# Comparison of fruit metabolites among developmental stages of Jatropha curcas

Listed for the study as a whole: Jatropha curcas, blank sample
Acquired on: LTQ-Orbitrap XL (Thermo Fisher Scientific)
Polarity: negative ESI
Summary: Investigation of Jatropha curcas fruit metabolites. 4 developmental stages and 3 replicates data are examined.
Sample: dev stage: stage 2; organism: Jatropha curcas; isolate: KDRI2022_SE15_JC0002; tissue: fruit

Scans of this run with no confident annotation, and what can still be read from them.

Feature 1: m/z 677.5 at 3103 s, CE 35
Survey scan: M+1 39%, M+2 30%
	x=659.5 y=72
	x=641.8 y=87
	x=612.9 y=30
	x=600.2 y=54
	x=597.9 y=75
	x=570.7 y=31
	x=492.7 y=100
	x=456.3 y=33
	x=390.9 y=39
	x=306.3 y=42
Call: Reads as inorganic or metal-containing ion. Estimated probability 0.65.

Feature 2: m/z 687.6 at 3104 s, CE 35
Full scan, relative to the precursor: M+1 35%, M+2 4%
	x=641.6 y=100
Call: Reads as inorganic or metal-containing ion. A better scan would help confirm this. Estimated probability 0.78.

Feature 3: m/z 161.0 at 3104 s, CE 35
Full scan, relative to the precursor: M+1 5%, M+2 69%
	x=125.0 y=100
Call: Ion formula probably C6H3Cl2O-. May be an in-source fragment.

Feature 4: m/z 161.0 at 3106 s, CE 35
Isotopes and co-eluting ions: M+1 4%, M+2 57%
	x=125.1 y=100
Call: Ion formula probably C6H3Cl2O-. May be an in-source fragment.

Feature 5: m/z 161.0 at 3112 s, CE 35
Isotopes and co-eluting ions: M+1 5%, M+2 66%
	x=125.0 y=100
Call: Composition C6H3Cl2O-; not identified further. May be an in-source fragment.

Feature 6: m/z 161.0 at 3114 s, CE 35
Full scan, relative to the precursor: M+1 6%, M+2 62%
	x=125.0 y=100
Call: Composition C6H3Cl2O-; not identified further. May be an in-source fragment.

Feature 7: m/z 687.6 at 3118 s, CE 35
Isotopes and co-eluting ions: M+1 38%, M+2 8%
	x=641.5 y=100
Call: Reads as inorganic or metal-containing ion. A better scan would help confirm this. Estimated probability 0.78.

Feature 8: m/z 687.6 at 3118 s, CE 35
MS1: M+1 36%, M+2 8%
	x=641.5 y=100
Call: Reads as inorganic or metal-containing ion. A better scan would help confirm this. Estimated probability 0.78.

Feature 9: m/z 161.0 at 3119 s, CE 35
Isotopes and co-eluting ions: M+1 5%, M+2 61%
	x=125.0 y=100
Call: Ion formula probably C6H3Cl2O-. May be an in-source fragment.

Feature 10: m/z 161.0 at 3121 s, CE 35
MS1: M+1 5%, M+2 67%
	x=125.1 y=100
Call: Ion formula probably C6H3Cl2O-. May be an in-source fragment.

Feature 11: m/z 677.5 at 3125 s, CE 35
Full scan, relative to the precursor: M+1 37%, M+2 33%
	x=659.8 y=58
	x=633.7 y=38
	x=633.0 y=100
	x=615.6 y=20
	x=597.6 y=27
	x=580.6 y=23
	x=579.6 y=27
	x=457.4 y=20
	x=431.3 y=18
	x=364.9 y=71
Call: Reads as inorganic or metal-containing ion. Estimated probability 0.65.

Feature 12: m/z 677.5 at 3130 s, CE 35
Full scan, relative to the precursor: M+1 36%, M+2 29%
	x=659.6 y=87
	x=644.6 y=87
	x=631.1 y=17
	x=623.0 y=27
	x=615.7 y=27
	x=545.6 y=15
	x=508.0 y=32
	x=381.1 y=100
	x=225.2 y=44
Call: Reads as inorganic or metal-containing ion. Estimated probability 0.65.

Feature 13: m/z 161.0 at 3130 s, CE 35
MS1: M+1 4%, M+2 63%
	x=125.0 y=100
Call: Ion formula probably C6H3Cl2O-. May be an in-source fragment.

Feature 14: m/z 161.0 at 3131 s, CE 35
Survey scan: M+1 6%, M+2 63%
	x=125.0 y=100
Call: Ion formula probably C6H3Cl2O-. May be an in-source fragment.

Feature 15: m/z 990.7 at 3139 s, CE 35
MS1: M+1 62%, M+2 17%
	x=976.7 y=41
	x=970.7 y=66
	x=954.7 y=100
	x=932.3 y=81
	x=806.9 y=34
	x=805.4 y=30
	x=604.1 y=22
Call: Ion formula probably C56H97NO11P-.

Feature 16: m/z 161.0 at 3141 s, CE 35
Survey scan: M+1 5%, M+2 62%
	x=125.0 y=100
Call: Composition C6H3Cl2O-; not identified further. May be an in-source fragment.

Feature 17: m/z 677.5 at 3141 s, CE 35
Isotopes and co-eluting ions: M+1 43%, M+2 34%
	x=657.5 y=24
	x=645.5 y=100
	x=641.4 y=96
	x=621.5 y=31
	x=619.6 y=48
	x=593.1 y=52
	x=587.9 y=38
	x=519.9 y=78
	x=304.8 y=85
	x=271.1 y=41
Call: Reads as inorganic or metal-containing ion. Estimated probability 0.65.

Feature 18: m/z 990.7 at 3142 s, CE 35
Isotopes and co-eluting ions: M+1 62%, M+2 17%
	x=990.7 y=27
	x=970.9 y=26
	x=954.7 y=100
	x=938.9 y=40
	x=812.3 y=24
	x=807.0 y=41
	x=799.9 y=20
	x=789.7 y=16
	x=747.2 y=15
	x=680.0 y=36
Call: Ion formula probably C56H97NO11P-.

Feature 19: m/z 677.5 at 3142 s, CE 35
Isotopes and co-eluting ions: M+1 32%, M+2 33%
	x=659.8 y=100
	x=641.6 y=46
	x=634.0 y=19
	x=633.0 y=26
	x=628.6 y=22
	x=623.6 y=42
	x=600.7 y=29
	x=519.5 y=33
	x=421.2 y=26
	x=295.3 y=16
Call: Reads as inorganic or metal-containing ion. Estimated probability 0.65.

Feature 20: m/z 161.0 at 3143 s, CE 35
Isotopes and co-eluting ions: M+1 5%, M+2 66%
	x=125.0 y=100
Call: Ion formula probably C6H3Cl2O-. May be an in-source fragment.

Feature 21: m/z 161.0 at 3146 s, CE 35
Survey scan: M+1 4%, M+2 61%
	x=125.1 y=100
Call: Ion formula probably C6H3Cl2O-. May be an in-source fragment.

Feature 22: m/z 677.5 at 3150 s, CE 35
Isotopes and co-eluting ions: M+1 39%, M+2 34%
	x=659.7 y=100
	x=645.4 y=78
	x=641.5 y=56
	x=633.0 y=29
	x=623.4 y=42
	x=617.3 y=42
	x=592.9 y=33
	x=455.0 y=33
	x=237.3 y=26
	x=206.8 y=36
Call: Reads as inorganic or metal-containing ion. Estimated probability 0.65.

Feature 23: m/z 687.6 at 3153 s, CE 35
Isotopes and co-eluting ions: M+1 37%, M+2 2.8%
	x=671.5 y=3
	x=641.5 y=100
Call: Reads as inorganic or metal-containing ion. A better scan would help confirm this. Estimated probability 0.78.

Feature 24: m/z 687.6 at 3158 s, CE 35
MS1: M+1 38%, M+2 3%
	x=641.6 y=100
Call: Reads as inorganic or metal-containing ion. A better scan would help confirm this. Estimated probability 0.78.

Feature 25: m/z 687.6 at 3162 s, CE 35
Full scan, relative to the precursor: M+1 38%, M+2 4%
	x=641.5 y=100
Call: Reads as inorganic or metal-containing ion. A better scan would help confirm this. Estimated probability 0.78.

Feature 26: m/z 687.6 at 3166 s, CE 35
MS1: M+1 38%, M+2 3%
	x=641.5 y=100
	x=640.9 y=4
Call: Reads as inorganic or metal-containing ion. A better scan would help confirm this. Estimated probability 0.78.

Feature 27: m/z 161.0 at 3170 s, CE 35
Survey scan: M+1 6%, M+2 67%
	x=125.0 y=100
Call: Ion formula probably C6H3Cl2O-. May be an in-source fragment.

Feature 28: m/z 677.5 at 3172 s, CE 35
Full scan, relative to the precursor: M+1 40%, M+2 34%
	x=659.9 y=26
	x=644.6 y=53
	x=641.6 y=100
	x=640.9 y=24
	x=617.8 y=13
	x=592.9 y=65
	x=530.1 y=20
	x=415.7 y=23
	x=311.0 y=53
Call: Reads as inorganic or metal-containing ion. Estimated probability 0.65.

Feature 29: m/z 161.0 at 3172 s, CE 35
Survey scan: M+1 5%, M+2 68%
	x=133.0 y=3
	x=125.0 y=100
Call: Ion formula probably C6H3Cl2O-. May be an in-source fragment.

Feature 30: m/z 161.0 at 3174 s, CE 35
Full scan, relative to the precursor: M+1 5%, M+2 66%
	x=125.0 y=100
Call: Composition C6H3Cl2O-; not identified further. May be an in-source fragment.
